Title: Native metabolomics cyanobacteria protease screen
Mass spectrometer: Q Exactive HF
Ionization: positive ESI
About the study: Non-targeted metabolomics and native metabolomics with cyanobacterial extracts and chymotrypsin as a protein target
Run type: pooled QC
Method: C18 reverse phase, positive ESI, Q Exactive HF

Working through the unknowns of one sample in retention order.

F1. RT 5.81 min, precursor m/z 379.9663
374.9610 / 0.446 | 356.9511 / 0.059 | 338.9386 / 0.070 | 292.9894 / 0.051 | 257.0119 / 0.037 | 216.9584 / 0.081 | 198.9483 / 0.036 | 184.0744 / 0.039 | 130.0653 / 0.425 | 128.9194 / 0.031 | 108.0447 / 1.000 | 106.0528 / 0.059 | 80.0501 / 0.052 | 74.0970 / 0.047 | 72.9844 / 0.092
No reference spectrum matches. No formula scored well. Small ions: 130.0653 C9H8N+, 108.0447 C6H6NO+, 80.0501 C5H6N+. Commonly read as 130.0653 (indole methylene), though other structures fit.

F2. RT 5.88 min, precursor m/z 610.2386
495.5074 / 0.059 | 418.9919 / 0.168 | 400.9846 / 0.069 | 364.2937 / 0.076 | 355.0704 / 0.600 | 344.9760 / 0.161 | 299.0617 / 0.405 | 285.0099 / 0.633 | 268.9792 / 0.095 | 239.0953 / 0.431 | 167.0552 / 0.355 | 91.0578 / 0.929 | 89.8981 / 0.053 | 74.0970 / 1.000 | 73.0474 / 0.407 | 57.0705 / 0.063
Reads as siloxane background ion. Estimated probability 0.95.

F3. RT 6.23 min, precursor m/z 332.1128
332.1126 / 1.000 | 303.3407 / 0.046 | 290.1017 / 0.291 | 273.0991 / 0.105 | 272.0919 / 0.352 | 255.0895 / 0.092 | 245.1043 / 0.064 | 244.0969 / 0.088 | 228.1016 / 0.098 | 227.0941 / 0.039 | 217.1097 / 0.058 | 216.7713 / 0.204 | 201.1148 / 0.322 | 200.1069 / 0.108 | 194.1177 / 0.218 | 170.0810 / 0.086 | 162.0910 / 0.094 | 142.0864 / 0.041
Ion formula probably C17H18NO6+. Estimated probability 0.78.
Peak assignments: 332.1126 precursor; 273.0991 C15H15NO4+•; 272.0919 C15H14NO4+ (C2H4O2 lost); 255.0895 C15H13NO3+•; 245.1043 C14H15NO3+•; 244.0969 C14H14NO3+ (C3H4O3 lost); 228.1016 C14H14NO2+ (C3H4O4 lost); 227.0941 C14H13NO2+•; 217.1097 C13H15NO2+•; 201.1148 C13H15NO+•; 200.1069 C13H14NO+ (C4H4O5 lost); 170.0810 C8H12NO3+ (C9H6O3 lost); 162.0910 C10H12NO+ (C7H6O5 lost); 142.0864 C7H12NO2+ (C10H6O4 lost)

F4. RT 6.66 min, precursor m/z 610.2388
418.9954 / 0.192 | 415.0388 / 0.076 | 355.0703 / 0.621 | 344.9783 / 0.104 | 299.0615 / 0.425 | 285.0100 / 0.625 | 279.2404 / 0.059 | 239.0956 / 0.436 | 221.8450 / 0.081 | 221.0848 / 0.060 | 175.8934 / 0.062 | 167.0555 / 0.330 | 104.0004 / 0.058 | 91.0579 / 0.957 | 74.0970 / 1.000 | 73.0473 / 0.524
Reads as siloxane background ion. Estimated probability 0.95.

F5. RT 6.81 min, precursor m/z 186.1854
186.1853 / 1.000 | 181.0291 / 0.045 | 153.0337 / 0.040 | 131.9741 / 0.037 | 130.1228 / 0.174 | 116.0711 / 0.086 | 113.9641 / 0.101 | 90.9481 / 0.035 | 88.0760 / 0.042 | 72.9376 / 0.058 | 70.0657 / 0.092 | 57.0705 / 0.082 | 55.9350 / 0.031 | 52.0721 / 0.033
Likely formula C11H23NO ([M+H]+, ion C11H24NO+).

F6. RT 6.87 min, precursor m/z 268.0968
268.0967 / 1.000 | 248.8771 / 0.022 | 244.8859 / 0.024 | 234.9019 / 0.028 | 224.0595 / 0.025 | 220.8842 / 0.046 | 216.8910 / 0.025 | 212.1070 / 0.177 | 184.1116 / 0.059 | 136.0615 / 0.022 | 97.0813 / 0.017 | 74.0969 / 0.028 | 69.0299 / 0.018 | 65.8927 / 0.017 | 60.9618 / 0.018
Ion formula C16H14NO3+; adduct and structure open.

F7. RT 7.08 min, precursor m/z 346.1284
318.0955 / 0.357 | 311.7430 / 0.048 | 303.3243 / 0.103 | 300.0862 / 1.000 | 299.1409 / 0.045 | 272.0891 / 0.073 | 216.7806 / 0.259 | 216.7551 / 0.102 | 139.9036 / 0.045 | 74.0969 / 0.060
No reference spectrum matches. No formula scored well. Losses from the precursor: C2H6O to 300.0862. Small ions: 74.0969 C4H12N+.

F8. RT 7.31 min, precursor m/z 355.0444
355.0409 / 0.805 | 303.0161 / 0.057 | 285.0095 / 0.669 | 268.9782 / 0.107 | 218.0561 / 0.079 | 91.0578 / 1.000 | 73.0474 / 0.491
Reads as siloxane background ion. Estimated probability 0.95.

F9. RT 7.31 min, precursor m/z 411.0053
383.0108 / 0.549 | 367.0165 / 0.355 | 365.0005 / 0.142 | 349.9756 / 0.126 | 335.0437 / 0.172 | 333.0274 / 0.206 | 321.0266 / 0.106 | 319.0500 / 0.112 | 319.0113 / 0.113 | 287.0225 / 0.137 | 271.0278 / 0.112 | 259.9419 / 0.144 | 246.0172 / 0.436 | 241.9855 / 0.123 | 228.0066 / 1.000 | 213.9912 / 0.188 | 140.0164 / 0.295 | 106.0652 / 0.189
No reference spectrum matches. Tentative formulas, best first: C16H12ClN2O7S+, score 0.53. Top candidate: [M+H]+ of C16H11ClN2O7S. Assuming C16H12ClN2O7S+: assigned ions: 383.0108 C15H12ClN2O6S+, 367.0165 C15H12ClN2O5S+, 365.0005 C15H10ClN2O5S+, 335.0437 C15H12ClN2O5+, 333.0274 C15H10ClN2O5+, 319.0500 C15H12ClN2O4+, 319.0113 C14H8ClN2O5+, 241.9855 C9H5ClNO5+, 228.0066 C9H7ClNO4+, 213.9912 C8H5ClNO4+, 140.0164 C6H6NOS+, 106.0652 C7H8N+. Losses from the precursor: CO to 383.0108, CO2 to 367.0165, CH2O2 to 365.0005.

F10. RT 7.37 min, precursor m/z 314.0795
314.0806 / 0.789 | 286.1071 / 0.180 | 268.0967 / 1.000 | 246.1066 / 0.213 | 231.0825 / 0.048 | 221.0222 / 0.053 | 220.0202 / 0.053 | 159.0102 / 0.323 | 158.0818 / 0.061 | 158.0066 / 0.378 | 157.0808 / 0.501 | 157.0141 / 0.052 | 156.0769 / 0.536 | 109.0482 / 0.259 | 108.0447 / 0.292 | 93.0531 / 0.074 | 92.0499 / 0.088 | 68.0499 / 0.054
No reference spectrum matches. No formula scored well. Small ions: 157.0141 C6H5O5+, 156.0769 C6H10N3O2+, 108.0447 C6H6NO+, 92.0499 C6H6N+, 68.0499 C4H6N+.

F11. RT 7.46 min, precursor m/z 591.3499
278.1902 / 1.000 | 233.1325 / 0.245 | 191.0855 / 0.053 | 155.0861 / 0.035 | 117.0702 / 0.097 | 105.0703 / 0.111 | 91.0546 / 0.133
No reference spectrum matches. Tentative formulas, best first: C28H51N2O11+, score 0.15. Small ions: 117.0702 C9H9+, 105.0703 C8H9+, 91.0546 C7H7+.

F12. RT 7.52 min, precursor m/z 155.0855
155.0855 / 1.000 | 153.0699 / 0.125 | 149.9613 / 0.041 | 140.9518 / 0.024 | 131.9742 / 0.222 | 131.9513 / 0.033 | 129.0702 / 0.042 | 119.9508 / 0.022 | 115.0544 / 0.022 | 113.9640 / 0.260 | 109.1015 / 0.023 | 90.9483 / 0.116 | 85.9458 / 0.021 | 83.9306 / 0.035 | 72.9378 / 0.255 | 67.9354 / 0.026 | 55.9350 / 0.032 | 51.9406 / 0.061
Ion formula probably C12H11+. May be an in-source fragment.

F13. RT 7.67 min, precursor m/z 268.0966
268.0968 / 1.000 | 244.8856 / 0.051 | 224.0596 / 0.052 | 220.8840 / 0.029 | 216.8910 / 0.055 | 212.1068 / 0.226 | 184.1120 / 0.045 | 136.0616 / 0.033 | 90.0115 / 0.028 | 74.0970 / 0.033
Ion formula probably C16H14NO3+.

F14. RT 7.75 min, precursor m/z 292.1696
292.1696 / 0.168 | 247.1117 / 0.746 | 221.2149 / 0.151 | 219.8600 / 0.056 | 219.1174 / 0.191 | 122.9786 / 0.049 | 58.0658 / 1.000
Tentatively Cotriptyline, CN(C)CC(=O)C=C1c2ccccc2CCc2ccccc21 (C20H21NO, [M+H]+). Likely class: Dibenzocycloheptenes. Estimated probability 0.52.
Possible structures for C20H21NO [M+H]+ (probability): Cotriptyline, CN(C)CC(=O)C=C1c2ccccc2CCc2ccccc21 0.52; 2-(2,5-diphenylfuran-3-yl)-N,N-dimethylethanamine, CN(C)CCc1cc(-c2ccccc2)oc1-c1ccccc1 0.24; not listed 0.24
Peak assignments: 292.1696 precursor; 247.1117 C18H15O+ (C2H7N lost); 219.1174 C17H15+ (C3H7NO lost); 58.0658 C3H8N+

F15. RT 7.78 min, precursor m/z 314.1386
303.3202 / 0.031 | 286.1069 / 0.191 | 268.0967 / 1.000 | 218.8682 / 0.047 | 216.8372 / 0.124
Likely Coumarin 314, CCOC(=O)c1cc2cc3c4c(c2oc1=O)CCCN4CCC3 (C18H19NO4, [M+H]+). Likely class: Coumarins and derivatives. Estimated probability 0.88.
Possible structures for C18H19NO4 [M+H]+ (probability): Coumarin 314, CCOC(=O)c1cc2cc3c4c(c2oc1=O)CCCN4CCC3 0.88; not listed 0.12
Peak assignments: 286.1069 C16H16NO4+ (C2H4 lost); 268.0967 C16H14NO3+ (C2H6O lost)

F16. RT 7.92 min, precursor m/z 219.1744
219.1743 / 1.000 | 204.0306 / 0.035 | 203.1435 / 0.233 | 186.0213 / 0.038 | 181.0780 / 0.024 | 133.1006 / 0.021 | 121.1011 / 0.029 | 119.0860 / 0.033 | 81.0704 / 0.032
Likely formula C15H22O ([M+H]+, ion C15H23O+). Estimated probability 0.88.
Possible structures for C15H22O [M+H]+ (probability): 3,5-Di-tert-butylbenzaldehyde, CC(C)(C)c1cc(C=O)cc(C(C)(C)C)c1 0.15; not listed 0.85
Peak assignments: 219.1743 precursor; 203.1435 C14H19O+ (CH4 lost); 133.1006 C10H13+ (C5H10O lost); 121.1011 C9H13+ (C6H10O lost); 119.0860 C9H11+ (C6H12O lost); 81.0704 C6H9+ (C9H14O lost)

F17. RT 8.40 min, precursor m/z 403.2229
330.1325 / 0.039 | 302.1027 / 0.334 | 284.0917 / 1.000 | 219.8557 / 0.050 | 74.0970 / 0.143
Ion formula probably C22H31N2O5+. Some main peaks are unassigned, so the spectrum may be mixed.

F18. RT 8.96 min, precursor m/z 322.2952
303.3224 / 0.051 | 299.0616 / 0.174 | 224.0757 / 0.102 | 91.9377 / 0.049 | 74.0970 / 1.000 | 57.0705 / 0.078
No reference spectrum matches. No formula scored well. Small ions: 74.0970 C4H12N+, 57.0705 C4H9+.

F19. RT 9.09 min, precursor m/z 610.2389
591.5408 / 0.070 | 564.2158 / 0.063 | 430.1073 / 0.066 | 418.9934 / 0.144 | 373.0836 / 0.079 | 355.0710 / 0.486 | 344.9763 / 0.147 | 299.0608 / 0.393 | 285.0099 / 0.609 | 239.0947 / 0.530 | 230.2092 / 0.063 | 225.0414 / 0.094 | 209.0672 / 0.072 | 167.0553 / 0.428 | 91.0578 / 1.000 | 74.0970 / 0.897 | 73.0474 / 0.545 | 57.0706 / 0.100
Reads as siloxane background ion. Estimated probability 0.95.

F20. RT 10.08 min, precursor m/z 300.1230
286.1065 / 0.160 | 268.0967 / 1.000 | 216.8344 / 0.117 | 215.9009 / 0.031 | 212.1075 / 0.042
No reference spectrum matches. Tentative formulas, best first: C17H18NO4+, score 0.77. Top candidate: [M+H]+ of C17H17NO4. Assuming C17H18NO4+: assigned ions: 268.0967 C16H14NO3+, 212.1075 C14H14NO+. Losses from the precursor: CH4O to 268.0967.

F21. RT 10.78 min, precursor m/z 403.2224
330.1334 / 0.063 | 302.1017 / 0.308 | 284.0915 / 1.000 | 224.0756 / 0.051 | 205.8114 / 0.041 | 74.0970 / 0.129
Ion formula probably C22H31N2O5+. Some main peaks are unassigned, so the spectrum may be mixed.

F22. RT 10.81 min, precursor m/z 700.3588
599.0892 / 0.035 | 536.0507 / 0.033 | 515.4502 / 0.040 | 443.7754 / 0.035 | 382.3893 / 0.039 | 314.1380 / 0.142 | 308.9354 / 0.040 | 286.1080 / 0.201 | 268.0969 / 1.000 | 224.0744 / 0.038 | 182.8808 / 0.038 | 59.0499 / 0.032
Ion formula probably C33H56NaO14+. The selected precursor is its M+1 isotope peak.

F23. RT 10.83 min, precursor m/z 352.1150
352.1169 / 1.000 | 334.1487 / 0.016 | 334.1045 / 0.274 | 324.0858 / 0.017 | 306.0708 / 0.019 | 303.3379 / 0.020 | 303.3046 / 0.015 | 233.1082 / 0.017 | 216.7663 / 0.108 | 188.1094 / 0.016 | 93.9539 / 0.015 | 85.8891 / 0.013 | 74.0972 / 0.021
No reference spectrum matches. No formula scored well. Losses from the precursor: H2O to 334.1045. Small ions: 74.0972 C4H12N+.

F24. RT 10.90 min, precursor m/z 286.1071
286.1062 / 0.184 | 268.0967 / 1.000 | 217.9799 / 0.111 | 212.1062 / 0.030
Likely Coumarin 343, O=C(O)c1cc2cc3c4c(c2oc1=O)CCCN4CCC3 (C16H15NO4, [M+H]+). Estimated probability 0.77.
Possible structures for C16H15NO4 [M+H]+ (probability): Coumarin 343, O=C(O)c1cc2cc3c4c(c2oc1=O)CCCN4CCC3 0.77; not listed 0.23
Peak assignments: 286.1062 precursor; 268.0967 C16H14NO3+ (H2O lost)

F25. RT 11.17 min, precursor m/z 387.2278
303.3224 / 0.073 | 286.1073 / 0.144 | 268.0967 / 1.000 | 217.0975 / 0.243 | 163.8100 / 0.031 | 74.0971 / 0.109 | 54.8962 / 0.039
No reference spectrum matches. Tentative formulas, best first: C22H31N2O4+, score 0.15. Small ions: 74.0971 C4H12N+.
